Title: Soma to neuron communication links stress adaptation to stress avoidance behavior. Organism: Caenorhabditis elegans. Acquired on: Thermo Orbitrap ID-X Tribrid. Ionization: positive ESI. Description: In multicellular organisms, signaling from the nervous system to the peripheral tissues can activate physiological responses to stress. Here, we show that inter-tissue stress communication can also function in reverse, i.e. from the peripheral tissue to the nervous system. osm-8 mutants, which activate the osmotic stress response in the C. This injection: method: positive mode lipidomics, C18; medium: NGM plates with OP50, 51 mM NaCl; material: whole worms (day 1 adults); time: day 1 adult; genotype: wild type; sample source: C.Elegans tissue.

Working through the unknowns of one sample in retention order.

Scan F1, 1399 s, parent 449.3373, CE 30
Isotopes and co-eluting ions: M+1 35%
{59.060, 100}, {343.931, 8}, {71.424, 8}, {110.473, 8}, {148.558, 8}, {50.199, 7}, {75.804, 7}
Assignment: Ion formula probably C26H45N2O4+. A better scan would help confirm this.
Peak assignments: 59.060 C2H7N2+

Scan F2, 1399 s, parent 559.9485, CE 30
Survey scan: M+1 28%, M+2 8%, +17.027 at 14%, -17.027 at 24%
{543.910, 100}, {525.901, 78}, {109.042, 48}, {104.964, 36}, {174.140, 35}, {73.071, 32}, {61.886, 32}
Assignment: Likely inorganic or metal-containing ion.

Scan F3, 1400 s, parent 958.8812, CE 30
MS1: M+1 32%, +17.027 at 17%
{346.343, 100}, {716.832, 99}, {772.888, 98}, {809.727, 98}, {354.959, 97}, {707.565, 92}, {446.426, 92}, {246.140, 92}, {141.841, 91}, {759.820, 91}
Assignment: Ion formula probably C61H116NO6+. A better scan would help confirm this. Much of the strong signal is not assigned to this ion.
